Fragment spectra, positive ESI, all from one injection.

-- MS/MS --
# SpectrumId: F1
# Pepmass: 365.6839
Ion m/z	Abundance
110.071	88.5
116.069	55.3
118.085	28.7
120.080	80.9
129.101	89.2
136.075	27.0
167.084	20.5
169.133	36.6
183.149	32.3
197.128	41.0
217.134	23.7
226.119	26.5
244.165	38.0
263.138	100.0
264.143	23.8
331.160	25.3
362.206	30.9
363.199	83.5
Fragments with one fitting formula: 118.085 C5H12NO2+, 116.069 C5H10NO2+. No formula scored well. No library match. tR 4.5 min.

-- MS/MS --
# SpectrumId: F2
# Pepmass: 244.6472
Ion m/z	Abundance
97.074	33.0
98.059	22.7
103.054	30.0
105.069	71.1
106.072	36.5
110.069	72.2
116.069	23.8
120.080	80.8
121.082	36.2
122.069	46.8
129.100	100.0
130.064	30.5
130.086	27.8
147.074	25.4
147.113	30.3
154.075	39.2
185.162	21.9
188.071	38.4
No formula scored well. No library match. tR 4.5 min.

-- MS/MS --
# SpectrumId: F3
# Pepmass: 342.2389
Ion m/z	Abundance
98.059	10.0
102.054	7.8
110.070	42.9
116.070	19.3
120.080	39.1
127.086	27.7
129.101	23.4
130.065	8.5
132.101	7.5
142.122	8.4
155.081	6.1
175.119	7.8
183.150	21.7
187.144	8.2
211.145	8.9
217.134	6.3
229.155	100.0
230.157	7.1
Fragments with one fitting formula: 116.070 C5H10NO2+, 102.054 C4H8NO2+. No formula scored well. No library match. tR 4.5 min.

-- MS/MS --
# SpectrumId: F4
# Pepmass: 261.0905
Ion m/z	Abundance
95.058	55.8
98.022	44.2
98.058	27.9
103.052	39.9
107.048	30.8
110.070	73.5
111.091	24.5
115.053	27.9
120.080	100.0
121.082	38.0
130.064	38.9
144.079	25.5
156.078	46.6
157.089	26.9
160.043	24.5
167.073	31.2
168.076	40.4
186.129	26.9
No formula scored well. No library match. tR 4.6 min.

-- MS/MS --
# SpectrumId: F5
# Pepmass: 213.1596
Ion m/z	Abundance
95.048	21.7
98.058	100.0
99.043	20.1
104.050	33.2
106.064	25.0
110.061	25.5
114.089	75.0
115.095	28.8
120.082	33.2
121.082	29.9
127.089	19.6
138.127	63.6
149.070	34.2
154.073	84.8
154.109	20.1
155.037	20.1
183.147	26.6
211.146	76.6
Precursor loses C2H5NO2 to 138.127. Fragments with one fitting formula: 138.127 C9H16N+. No formula scored well. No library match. tR 4.6 min.

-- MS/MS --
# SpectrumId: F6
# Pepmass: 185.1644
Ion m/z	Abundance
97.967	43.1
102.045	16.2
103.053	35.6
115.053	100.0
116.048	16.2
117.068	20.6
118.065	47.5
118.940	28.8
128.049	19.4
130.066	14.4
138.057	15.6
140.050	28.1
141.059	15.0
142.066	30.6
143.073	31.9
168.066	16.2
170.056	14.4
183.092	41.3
No formula scored well. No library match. tR 4.6 min.

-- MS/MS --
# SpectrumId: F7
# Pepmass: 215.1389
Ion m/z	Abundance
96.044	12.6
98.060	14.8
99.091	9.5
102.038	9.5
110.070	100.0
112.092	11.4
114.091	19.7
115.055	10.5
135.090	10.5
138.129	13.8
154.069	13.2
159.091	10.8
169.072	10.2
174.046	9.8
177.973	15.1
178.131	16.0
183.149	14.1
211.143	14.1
Fragments with one fitting formula: 138.129 C9H16N+, 99.091 C5H11N2+. Ranked ion formulas (unconfirmed): C10H19N2O3+, score 0.14. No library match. tR 4.8 min.

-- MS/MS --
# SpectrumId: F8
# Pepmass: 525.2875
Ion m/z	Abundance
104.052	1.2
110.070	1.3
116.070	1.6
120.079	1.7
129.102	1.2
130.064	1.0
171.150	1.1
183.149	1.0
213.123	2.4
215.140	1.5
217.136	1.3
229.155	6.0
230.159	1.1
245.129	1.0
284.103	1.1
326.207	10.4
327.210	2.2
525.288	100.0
Fragments with one fitting formula: 116.070 C5H10NO2+. No formula scored well. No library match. tR 4.8 min.

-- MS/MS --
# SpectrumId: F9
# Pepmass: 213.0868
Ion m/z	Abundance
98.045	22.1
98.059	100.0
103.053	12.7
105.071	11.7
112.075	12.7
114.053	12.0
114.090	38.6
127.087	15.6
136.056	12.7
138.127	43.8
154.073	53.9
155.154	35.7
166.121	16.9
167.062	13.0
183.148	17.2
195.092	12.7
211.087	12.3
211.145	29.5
Precursor loses C3H2O3 to 127.087. No formula scored well. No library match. tR 4.9 min.

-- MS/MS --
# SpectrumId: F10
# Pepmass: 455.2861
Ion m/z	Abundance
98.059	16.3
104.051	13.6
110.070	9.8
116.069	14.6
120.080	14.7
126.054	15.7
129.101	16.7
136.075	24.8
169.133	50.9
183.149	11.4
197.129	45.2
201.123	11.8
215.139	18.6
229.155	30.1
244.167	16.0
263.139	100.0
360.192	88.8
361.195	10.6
Fragments with one fitting formula: 116.069 C5H10NO2+. Ranked ion formulas (unconfirmed): C27H39N2O4+, score 0.27. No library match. tR 4.9 min.

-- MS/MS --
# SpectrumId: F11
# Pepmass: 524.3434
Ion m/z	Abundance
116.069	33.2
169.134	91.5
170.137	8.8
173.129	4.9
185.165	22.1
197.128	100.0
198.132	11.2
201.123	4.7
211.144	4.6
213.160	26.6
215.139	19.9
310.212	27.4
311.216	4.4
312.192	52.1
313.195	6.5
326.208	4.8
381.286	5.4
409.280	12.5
[M+H]+ of C26H45N5O6; a weak lead is CC(C)CC(NC(=O)C(N)C(C)C)C(=O)N1CCCC1C(=O)NC(C(=O)N1CCCC1C(=O)O)C(C)C or something close to it. Likely class: Polypeptides. Confidence 0.52. tR 5.1 min.
Chance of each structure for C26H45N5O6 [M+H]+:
  CC(C)CC(NC(=O)C(N)C(C)C)C(=O)N1CCCC1C(=O)NC(C(=O)N1CCCC1C(=O)O)C(C)C 43%
  CCC(C)C(NC(=O)C(N)C(C)C)C(=O)N1CCCC1C(=O)NC(C(=O)N1CCCC1C(=O)O)C(C)C (in silico) 5%
  not listed 52%
Peak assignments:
  116.069: C5H10NO2+
  169.134: C9H17N2O+
  173.129: C8H17N2O2+
  185.165: C10H21N2O+
  197.128: C10H17N2O2+
  201.123: C9H17N2O3+
  211.144: C11H19N2O2+
  213.160: C11H21N2O2+
  310.212: C16H28N3O3+
  312.192: C15H26N3O4+
  326.208: C16H28N3O4+
  409.280: C21H37N4O4+

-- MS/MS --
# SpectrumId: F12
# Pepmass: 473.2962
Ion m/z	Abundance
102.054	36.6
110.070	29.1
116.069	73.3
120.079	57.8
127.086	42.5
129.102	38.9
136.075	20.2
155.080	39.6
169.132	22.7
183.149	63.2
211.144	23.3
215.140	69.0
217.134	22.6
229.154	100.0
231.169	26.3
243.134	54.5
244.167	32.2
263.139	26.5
Tentative composition C22H41N4O7+. Confidence 0.50. tR 5.1 min.
Peak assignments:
  102.054: C4H8NO2+
  110.070: C5H8N3+
  116.069: C5H10NO2+
  127.086: C6H11N2O+
  136.075: C8H10NO+
  155.080: C7H11N2O2+
  169.132: C9H17N2O+
  211.144: C11H19N2O2+
  217.134: C13H17N2O+
  231.169: C11H23N2O3+

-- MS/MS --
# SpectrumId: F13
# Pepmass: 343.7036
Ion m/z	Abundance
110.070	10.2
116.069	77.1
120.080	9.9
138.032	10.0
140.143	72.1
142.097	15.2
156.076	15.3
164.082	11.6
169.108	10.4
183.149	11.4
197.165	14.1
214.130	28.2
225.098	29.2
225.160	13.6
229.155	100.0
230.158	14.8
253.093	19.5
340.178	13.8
Fragments with one fitting formula: 140.143 C9H18N+, 116.069 C5H10NO2+. No formula scored well. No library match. tR 5.2 min.

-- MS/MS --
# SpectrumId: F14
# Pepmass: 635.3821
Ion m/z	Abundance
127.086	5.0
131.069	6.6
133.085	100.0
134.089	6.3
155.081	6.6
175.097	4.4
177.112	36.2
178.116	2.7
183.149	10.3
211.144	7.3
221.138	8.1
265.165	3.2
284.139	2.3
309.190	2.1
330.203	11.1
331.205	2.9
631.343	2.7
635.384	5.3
Tentatively HO-PEG14-OH, OCCOCCOCCOCCOCCOCCOCCOCCOCCOCCOCCOCCOCCOCCO (C28H58O15, [M+H]+). Likely class: Organooxygen compounds. Confidence 0.57. tR 5.2 min.
Chance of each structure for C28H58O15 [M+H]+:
  HO-PEG14-OH, OCCOCCOCCOCCOCCOCCOCCOCCOCCOCCOCCOCCOCCOCCO 57%
  not listed 43%
Peak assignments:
  131.069: C6H11O3+
  133.085: C6H13O3+
  175.097: C8H15O4+
  177.112: C8H17O4+
  221.138: C10H21O5+
  635.384: C28H59O15+ precursor

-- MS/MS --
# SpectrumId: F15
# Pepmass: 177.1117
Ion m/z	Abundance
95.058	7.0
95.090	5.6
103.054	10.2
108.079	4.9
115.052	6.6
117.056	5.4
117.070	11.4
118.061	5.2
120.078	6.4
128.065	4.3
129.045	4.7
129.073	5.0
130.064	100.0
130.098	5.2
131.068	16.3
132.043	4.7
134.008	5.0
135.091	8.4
Ranked ion formulas (unconfirmed): C9H13N4+, score 0.53. Under C9H13N4+: assigned ions: 135.091 C8H11N2+, 108.079 C7H10N+, 95.058 C5H7N2+. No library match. tR 5.3 min.

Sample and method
Source: Photorhabdus or Xenorhabdus
MS platform: impact
Preparation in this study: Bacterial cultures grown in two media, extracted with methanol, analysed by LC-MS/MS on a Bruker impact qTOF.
Material: bacterial culture extract
Method: Bruker impact qTOF LC-MS/MS
Extract: methanol
Dataset: PhotoXeno Thai screen
